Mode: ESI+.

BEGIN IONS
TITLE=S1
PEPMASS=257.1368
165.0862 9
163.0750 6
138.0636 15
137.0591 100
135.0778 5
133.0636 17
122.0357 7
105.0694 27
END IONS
[M+H]+ of C13H20O5; best candidate, uncertain: 2-[4-(3-Hydroxypropyl)-2-methoxyphenoxy]-1,3-propanediol, COc1cc(CCCO)ccc1OC(CO)CO. (p = 0.63). Retention time: 2.8 min.
Peaks: 163.0750 = C10H11O2+ (loss of C3H10O3); 137.0591 = C8H9O2+; 133.0636 = C9H9O+; 105.0694 = C8H9+
Possible structures for C13H20O5 [M+H]+ (probability): 0.63 2-[4-(3-Hydroxypropyl)-2-methoxyphenoxy]-1,3-propanediol, COc1cc(CCCO)ccc1OC(CO)CO; 0.37 other

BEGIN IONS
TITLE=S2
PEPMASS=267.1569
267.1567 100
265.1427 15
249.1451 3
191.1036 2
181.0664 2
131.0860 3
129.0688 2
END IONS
Ion formula probably C15H23O4+. A better scan would help confirm this. Retention time: 3.1 min.

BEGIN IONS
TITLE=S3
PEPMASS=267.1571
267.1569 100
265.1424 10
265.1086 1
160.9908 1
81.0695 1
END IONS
Ion formula probably C15H23O4+. A better scan would help confirm this. Retention time: 3.2 min.

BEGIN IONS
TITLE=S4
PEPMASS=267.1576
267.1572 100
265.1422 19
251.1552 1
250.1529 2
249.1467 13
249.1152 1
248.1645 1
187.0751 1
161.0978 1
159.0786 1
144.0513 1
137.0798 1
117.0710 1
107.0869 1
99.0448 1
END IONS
Ion formula C13H24NaO4+; adduct and structure open. Retention time: 3.3 min.

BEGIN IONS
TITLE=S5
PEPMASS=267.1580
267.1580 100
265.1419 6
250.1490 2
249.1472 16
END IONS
Tentatively Brassylic acid, O=C(O)CCCCCCCCCCCC(=O)O or a related isomer (C13H24O4, [M+Na]+). (p = 0.54). Retention time: 3.4 min.
Peaks: 267.1580 = C13H24NaO4+ (precursor); 249.1472 = C13H22NaO3+ (loss of H2O)
Possible structures for C13H24O4 [M+Na]+ (probability): 0.41 Brassylic acid, O=C(O)CCCCCCCCCCCC(=O)O; 0.03 7-Megastigmene-3,5,6,9-tetraol, CC(O)C=CC1(O)C(C)(C)CC(O)CC1(C)O; 0.56 other

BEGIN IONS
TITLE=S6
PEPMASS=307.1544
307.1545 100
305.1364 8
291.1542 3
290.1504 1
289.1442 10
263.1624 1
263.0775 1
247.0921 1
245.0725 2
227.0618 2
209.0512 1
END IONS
C15H24NaO5+; most likely C15H24O5 as [M+Na]+. No structure assigned. Retention time: 3.6 min.

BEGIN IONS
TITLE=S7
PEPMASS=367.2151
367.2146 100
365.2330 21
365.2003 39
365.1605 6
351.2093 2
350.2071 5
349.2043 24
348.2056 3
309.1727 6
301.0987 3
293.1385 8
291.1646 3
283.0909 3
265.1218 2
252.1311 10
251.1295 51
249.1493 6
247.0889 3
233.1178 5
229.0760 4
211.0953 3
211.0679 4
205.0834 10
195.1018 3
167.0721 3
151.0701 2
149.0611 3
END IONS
Neutral losses: H2O to 349.2043. Ranked ion formulas (unconfirmed): C21H27N4O2+ 0.09. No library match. Retention time: 3.8 min.

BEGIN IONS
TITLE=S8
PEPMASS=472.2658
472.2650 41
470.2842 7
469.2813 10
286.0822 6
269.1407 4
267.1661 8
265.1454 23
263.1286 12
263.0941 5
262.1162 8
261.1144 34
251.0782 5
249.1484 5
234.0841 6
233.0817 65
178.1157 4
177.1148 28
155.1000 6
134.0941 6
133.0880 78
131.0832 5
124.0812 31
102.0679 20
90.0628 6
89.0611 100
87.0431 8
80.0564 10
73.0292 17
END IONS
Low-mass fragments fit 89.0611 C4H9O2+, 87.0431 C4H7O2+, 73.0292 C3H5O2+. No confident formula. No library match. Retention time: 3.9 min.

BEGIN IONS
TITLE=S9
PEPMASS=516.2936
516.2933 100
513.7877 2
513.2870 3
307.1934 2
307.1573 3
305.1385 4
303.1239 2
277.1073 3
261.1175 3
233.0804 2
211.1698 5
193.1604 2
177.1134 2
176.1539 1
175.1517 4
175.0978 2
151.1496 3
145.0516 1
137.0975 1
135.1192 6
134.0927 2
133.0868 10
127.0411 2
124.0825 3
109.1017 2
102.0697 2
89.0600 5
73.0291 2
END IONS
Low-mass fragments fit 151.1496 C11H19+, 89.0600 C4H9O2+, 73.0291 C3H5O2+. No confident formula. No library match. Retention time: 3.9 min.

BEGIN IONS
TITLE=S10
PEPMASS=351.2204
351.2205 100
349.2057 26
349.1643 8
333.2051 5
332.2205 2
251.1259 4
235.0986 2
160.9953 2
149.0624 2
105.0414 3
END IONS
Ion formula probably C20H31O5+. A better scan would help confirm this. Retention time: 4.0 min.

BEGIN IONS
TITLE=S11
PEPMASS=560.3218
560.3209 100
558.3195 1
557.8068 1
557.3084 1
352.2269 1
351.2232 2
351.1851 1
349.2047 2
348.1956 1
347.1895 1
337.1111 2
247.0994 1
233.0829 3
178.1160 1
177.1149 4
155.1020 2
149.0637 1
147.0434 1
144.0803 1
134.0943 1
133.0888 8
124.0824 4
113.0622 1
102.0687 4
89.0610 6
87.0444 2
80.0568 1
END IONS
Low-mass fragments fit 89.0610 C4H9O2+, 87.0444 C4H7O2+. No confident formula. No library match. Retention time: 4.0 min.

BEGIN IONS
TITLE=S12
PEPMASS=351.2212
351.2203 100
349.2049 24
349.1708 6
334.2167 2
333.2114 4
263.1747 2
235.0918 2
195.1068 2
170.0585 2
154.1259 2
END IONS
Ion formula probably C20H31O5+. A better scan would help confirm this. Retention time: 4.0 min.

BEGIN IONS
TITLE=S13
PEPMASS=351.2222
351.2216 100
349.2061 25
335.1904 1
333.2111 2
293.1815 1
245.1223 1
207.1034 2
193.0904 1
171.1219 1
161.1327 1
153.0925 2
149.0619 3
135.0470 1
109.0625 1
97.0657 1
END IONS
Ranked ion formulas (unconfirmed): C17H35O5S+ 0.14; C18H31N4OS+ 0.12. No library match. Retention time: 4.1 min.

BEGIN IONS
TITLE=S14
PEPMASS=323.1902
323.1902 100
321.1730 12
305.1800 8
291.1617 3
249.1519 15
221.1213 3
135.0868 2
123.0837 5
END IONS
Neutral losses: H2O to 305.1800, CH4O to 291.1617. No confident formula. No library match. Retention time: 4.1 min.

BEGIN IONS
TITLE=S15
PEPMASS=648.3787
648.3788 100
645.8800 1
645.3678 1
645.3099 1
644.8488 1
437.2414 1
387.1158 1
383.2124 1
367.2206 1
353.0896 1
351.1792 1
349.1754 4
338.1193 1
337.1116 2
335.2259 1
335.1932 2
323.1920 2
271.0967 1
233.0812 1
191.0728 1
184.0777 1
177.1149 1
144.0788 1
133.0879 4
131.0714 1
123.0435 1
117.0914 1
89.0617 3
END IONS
Low-mass fragments fit 89.0617 C4H9O2+. Ranked ion formulas (unconfirmed): C28H58NO15+ 0.26. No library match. Retention time: 4.2 min.

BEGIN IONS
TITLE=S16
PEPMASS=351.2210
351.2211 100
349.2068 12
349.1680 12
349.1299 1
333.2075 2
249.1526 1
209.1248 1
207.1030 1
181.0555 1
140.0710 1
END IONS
Ion formula probably C20H31O5+. A better scan would help confirm this. Retention time: 4.2 min.

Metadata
Acquired on: maXis
Run type: blank
Method: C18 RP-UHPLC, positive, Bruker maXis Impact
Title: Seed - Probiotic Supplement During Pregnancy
